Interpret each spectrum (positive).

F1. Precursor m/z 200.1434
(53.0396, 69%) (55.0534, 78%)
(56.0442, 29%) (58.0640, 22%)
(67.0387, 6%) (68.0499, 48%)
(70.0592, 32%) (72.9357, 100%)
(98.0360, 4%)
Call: Low-mass fragments fit 68.0499 C4H6N+, 55.0534 C4H7+, 53.0396 C4H5+. No confident formula. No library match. Retention 0.7 min.

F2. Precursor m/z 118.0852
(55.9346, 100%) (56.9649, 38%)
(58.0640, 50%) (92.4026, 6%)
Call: Ion formula C5H12NO2+; adduct and structure open. Some main peaks are unassigned, so the spectrum may be mixed. Retention 0.7 min.

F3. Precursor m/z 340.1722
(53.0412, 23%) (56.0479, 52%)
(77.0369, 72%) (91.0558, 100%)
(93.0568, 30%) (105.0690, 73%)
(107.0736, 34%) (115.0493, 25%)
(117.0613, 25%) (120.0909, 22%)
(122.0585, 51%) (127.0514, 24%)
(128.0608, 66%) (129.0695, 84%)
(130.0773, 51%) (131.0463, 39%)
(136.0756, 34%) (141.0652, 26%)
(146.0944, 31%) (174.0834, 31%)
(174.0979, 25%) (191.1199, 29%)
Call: Best ion formula, uncertain: C17H26NO6+. Another ion of the same compound would help confirm this. Retention 0.7 min.
Peak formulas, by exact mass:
  m/z 56.0479 C3H6N+
  m/z 77.0369 C6H5+
  m/z 105.0690 C8H9+
  m/z 122.0585 C7H8NO+
  m/z 129.0695 C10H9+
  m/z 136.0756 C8H10NO+
  m/z 146.0944 C10H12N+

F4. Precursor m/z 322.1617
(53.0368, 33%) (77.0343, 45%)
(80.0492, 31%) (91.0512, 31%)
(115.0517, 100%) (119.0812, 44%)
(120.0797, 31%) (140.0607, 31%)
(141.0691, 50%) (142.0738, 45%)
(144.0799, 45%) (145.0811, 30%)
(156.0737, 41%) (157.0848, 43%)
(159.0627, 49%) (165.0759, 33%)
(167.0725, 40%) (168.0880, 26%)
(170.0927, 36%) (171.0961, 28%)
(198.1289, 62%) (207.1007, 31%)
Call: Best ion formula, uncertain: C17H24NO5+. A better scan would help confirm this. Retention 0.8 min.

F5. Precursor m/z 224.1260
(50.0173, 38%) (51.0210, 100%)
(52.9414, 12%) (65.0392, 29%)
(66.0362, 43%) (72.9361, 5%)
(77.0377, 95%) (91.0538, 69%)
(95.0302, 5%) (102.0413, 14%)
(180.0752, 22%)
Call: Ion formula C12H18NO3+; adduct and structure open. A better scan would help confirm this. Some main peaks are unassigned, so the spectrum may be mixed. Retention 0.8 min.

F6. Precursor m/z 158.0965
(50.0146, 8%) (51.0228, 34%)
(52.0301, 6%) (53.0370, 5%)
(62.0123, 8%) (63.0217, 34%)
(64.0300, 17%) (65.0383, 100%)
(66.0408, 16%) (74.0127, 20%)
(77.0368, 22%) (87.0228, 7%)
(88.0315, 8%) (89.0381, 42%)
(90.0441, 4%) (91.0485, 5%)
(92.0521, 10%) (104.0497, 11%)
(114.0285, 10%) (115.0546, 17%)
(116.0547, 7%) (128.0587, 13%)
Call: Ranked ion formulas (unconfirmed): C11H12N+ (score 0.91, explains 71%). The first would be C11H11N as [M+H]+. Assuming C11H12N+: fragments: 115.0546 C9H7+, 104.0497 C7H6N+, 89.0381 C7H5+, 77.0368 C6H5+, 65.0383 C5H5+, 63.0217 C5H3+, 53.0370 C4H5+, 51.0228 C4H3+. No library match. Retention 1.0 min.

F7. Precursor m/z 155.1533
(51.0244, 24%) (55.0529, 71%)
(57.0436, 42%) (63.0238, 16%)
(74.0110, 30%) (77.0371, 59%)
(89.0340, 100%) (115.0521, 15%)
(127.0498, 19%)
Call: Ion formula C9H19N2+; adduct and structure open. A better scan would help confirm this. Retention 1.1 min.
Peak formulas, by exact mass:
  m/z 55.0529 C4H7+
  m/z 57.0436 C2H5N2+
  m/z 63.0238 C5H3+
  m/z 77.0371 C6H5+

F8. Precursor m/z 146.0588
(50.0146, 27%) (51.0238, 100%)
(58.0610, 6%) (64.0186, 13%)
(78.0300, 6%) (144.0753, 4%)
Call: Ion formula C9H8NO+; adduct and structure open. A better scan would help confirm this. Retention 1.1 min.
Peak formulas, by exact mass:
  m/z 51.0238 C4H3+
  m/z 64.0186 C4H2N+

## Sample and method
Source: Antarctic bacteria
Acquired on: Agilent QTOF
Sample metadata: medium: ES; treatment: lipopolysaccharide (LPS)
Title: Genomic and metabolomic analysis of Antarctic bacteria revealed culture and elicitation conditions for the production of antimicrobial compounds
Keywords: Metabolome, Antarctic, Bacteria
